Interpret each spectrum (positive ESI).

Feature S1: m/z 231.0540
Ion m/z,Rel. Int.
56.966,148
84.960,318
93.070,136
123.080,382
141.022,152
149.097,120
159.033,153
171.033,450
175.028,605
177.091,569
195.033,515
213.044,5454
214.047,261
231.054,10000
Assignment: Likely metal adduct ion. (p = 0.95). tR 2.0 min.

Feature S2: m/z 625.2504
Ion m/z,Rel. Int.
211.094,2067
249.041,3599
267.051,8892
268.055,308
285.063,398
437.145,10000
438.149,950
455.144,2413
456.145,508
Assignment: Ion C30H41O14+, likely [M+H]+ of C30H40O14; structure open. A better scan would help confirm this. (p = 0.82). tR 2.4 min.
Assigned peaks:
- 267.051 C12H11O7+
- 437.145 C21H25O10+ (loss of C9H16O4)
Candidates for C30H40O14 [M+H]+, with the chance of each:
- COc1cc(C(=O)OCC2OC(OC3CC4(C)COC(C)(C3)C4(O)C=CC(C)=CC(=O)O)C(O)C(O)C2O)cc(OC)c1O 0.18
- other 0.82

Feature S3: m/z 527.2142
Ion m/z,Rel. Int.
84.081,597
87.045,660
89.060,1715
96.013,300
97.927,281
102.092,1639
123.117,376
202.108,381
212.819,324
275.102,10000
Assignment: Low-mass fragments fit 102.092 C5H12NO+, 89.060 C4H9O2+, 87.045 C4H7O2+, 84.081 C5H10N+. Often a marker: 89.060 (polyethylene glycol unit); isomers are possible. tR 2.4 min.

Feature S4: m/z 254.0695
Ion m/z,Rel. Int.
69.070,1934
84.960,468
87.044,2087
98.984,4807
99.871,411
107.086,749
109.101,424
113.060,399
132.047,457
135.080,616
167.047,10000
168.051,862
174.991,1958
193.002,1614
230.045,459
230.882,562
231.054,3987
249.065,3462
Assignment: Low-mass fragments fit 107.086 C8H11+, 87.044 C4H7O2+, 69.070 C5H9+. tR 2.6 min.

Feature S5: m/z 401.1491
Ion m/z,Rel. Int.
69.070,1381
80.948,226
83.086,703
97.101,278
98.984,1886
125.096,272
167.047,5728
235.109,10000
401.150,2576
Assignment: Tentatively CC1(C)COP(=O)(OCC(C)(C)COP2(=O)OCC(C)(C)CO2)OC1 or a related isomer (C15H30O8P2, [M+H]+). (p = 0.51). tR 3.0 min.
Assigned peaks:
- 69.070 C5H9+
- 83.086 C6H11+
- 98.984 H4O4P+
- 167.047 C5H12O4P+
- 235.109 C10H20O4P+ (loss of C5H11O4P)
- 401.150 precursor
Candidates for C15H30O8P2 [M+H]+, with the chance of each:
- CC1(C)COP(=O)(OCC(C)(C)COP2(=O)OCC(C)(C)CO2)OC1 0.37
- CC1(C)COP(=O)(OCCCCCOP2(=O)OCC(C)(C)CO2)OC1 (in silico) 0.05
- other 0.58

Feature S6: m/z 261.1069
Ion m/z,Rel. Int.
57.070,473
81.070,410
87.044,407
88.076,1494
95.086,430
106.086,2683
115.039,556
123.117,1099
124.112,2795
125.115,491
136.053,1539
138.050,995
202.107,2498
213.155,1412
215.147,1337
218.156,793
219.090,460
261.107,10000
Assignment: Low-mass fragments fit 115.039 C5H7O3+, 106.086 C4H12NO2+, 95.086 C7H11+, 88.076 C4H10NO+, 87.044 C4H7O2+, 81.070 C6H9+, 57.070 C4H9+. tR 3.3 min.

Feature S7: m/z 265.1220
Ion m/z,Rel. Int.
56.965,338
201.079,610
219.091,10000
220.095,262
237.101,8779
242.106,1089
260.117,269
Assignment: Ion formula probably C18H17O2+. Another ion of the same compound would help confirm this. Some main peaks are unassigned, so the spectrum may be mixed. tR 3.3 min.

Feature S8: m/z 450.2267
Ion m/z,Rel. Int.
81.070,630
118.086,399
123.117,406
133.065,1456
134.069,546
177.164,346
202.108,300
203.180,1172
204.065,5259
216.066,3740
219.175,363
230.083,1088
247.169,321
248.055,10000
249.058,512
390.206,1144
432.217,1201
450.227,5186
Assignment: Ion formula probably C27H32NO5+. (p = 0.61). tR 3.6 min.
Assigned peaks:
- 81.070 C6H9+
- 123.117 C9H15+
- 133.065 C9H9O+
- 203.180 C15H23+
- 204.065 C11H10NO3+
- 216.066 C12H10NO3+
- 248.055 C12H10NO5+
- 390.206 C25H28NO3+ (loss of C2H4O2)
- 432.217 C27H30NO4+ (loss of H2O)
- 450.227 precursor

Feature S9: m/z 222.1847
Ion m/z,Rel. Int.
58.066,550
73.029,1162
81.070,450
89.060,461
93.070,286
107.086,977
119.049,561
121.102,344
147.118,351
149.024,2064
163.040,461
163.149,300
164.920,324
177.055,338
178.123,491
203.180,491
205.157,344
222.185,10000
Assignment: Composition C14H24NO+; not identified further. A better scan would help confirm this. tR 3.6 min.

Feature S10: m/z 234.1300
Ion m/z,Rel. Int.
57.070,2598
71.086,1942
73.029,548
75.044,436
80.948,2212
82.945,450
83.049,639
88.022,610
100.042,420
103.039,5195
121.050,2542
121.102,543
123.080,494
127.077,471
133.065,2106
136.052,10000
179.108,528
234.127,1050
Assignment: Low-mass fragments fit 121.102 C9H13+, 71.086 C5H11+, 57.070 C4H9+. tR 3.8 min.

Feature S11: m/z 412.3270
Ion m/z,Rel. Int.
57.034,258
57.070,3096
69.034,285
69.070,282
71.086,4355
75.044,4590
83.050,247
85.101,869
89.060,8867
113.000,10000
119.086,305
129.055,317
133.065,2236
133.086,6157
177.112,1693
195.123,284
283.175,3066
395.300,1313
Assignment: Ion C20H46NO7+, likely [M+NH4]+ of C20H42O7; structure open. (p = 0.75). tR 3.8 min.
Assigned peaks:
- 57.070 C4H9+
- 71.086 C5H11+
- 75.044 C3H7O2+
- 85.101 C6H13+
- 89.060 C4H9O2+
- 133.065 C9H9O+
- 133.086 C6H13O3+
- 177.112 C8H17O4+
- 283.175 C12H27O7+ (loss of C8H19N)
- 395.300 C20H43O7+ (loss of NH3)
Candidates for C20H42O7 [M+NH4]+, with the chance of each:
- CCCCCCCCOCCOCCOCCOCCOCCOCCO 0.42
- CCCCCCC(C)OCCOCCOCCOCCOCCOCCO 0.05
- CCCCC(CC)COCCOCCOCCOCCOCCOCCO 0.03
- CCCCCCCCC(O)COCCOCCOCCOCCOCCO 0.03
- other 0.47

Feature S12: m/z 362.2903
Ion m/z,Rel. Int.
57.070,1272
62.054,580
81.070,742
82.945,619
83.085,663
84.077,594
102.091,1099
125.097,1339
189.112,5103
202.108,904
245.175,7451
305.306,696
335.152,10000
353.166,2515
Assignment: Ion C19H40NO5+, likely [M+NH4]+ of C19H36O5; structure open. A better scan would help confirm this. (p = 0.88). tR 4.1 min.
Assigned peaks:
- 57.070 C4H9+
- 81.070 C6H9+
- 83.085 C6H11+
- 125.097 C8H13O+
- 189.112 C9H17O4+ (loss of C10H23NO)
- 245.175 C13H25O4+ (loss of C6H15NO)
Candidates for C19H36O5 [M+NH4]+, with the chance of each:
- methyl 8-(5-octyl-1,2,4-trioxolan-3-yl)octanoate, CCCCCCCCC1OOC(CCCCCCCC(=O)OC)O1 0.08
- 10-(9-hydroxynonoxy)-10-oxodecanoic acid, O=C(O)CCCCCCCCC(=O)OCCCCCCCCCO 0.04
- 9-(10-hydroxydecoxy)-9-oxononanoic acid, O=C(O)CCCCCCCC(=O)OCCCCCCCCCCO 0.03
- other 0.85

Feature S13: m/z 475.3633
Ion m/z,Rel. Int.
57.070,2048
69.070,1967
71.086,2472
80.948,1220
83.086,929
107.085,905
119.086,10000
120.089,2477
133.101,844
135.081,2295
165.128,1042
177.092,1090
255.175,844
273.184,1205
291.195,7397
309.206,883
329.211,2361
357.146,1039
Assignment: Low-mass fragments fit 165.128 C11H17O+, 135.081 C9H11O+, 133.101 C10H13+, 119.086 C9H11+, 107.085 C8H11+, 83.086 C6H11+, 71.086 C5H11+, 69.070 C5H9+, 57.070 C4H9+. Candidate ion formulas, none certain: C27H47N4O3+ (92% of fragment height). tR 4.2 min.

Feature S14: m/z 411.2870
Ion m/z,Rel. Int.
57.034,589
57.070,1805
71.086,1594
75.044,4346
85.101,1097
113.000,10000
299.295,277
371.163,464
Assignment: Tentatively mlpa(O-16:0), CCCCCCCCCCCCCCCCOCC(O)COP(=O)(O)OC or a related isomer (C20H43O6P, [M+H]+). (p = 0.64). tR 4.3 min.
Assigned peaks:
- 57.034 C3H5O+
- 57.070 C4H9+
- 71.086 C5H11+
- 75.044 C3H7O2+
- 85.101 C6H13+
- 113.000 CH6O4P+
Candidates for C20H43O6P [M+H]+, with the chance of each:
- mlpa(O-16:0), CCCCCCCCCCCCCCCCOCC(O)COP(=O)(O)OC 0.64
- other 0.36

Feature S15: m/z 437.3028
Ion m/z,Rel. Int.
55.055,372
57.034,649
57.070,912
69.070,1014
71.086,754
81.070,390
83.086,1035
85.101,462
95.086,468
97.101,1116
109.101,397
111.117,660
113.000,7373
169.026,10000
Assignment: Ion C22H46O6P+, likely [M+H]+ of C22H45O6P; structure open. (p = 0.75). tR 4.4 min.
Assigned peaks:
- 57.034 C3H5O+
- 57.070 C4H9+
- 69.070 C5H9+
- 71.086 C5H11+
- 83.086 C6H11+
- 85.101 C6H13+
- 95.086 C7H11+
- 97.101 C7H13+
- 111.117 C8H15+
- 113.000 CH6O4P+
- 169.026 C4H10O5P+
Candidates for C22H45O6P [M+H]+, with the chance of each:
- CCCCCCCCC=CCCCCCCCCOCC(O)COP(=O)(O)OC (in silico) 0.14
- CCCCCCCCCCCCCCCCCC1OCC(COP(=O)(O)OC)O1 (in silico) 0.03
- other 0.83

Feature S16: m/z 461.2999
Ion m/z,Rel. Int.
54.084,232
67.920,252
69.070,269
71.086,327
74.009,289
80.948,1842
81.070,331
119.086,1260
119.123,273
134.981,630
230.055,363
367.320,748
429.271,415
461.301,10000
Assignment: Low-mass fragments fit 119.086 C9H11+, 81.070 C6H9+, 71.086 C5H11+, 69.070 C5H9+. tR 5.1 min.

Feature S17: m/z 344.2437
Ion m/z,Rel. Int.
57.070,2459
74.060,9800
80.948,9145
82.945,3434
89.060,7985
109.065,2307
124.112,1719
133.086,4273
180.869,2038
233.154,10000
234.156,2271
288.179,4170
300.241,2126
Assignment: Ion C18H34NO5+, likely [M+H]+ of C18H33NO5; structure open. A better scan would help confirm this. (p = 0.92). tR 5.1 min.
Assigned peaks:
- 57.070 C4H9+
- 74.060 C3H8NO+
- 109.065 C7H9O+
- 124.112 C8H14N+
- 233.154 C15H21O2+ (loss of C3H13NO3)
- 288.179 C14H26NO5+ (loss of C4H8)

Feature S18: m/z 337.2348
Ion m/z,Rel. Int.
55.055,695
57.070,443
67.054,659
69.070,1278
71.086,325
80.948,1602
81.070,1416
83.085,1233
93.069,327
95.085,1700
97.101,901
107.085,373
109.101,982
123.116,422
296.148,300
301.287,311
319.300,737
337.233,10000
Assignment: Low-mass fragments fit 123.116 C9H15+, 109.101 C8H13+, 107.085 C8H11+, 97.101 C7H13+, 95.085 C7H11+, 93.069 C7H9+, 83.085 C6H11+, 81.070 C6H9+, 71.086 C5H11+, 69.070 C5H9+, 67.054 C5H7+, 57.070 C4H9+, 55.055 C4H7+. tR 5.4 min.

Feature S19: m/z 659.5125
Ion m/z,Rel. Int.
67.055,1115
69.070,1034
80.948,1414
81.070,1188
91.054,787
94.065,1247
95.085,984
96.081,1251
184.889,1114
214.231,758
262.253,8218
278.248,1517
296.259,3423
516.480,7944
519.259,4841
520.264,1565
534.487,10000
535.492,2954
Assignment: Probably PE-Cer 34:2;O2, C36H71N2O6P, as [M+H]+. (p = 0.72). tR 5.6 min.
Assigned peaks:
- 67.055 C5H7+
- 69.070 C5H9+
- 81.070 C6H9+
- 91.054 C7H7+
- 94.065 C6H8N+
- 95.085 C7H11+
- 96.081 C6H10N+
- 262.253 C18H32N+
- 278.248 C18H32NO+
- 296.259 C18H34NO2+
- 516.480 C34H62NO2+ (loss of C2H10NO4P)
- 534.487 C34H64NO3+ (loss of C2H8NO3P)

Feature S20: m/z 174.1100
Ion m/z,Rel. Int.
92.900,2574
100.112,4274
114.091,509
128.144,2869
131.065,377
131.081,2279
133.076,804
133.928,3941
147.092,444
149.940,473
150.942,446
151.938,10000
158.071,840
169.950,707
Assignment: Low-mass fragments fit 131.081 C5H11N2O2+. tR 5.8 min.

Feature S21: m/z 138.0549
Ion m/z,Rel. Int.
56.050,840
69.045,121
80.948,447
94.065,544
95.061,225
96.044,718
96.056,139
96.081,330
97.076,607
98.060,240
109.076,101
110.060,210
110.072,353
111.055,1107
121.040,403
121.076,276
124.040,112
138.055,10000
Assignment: Composition C7H8NO2+; not identified further. tR 6.0 min.

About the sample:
Source given for the study: environmental samples
Mass spectrometer: Q Exactive
Preparation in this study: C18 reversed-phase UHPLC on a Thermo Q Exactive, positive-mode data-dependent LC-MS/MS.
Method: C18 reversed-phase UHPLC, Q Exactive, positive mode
Study: EMP 500 Metabolomics
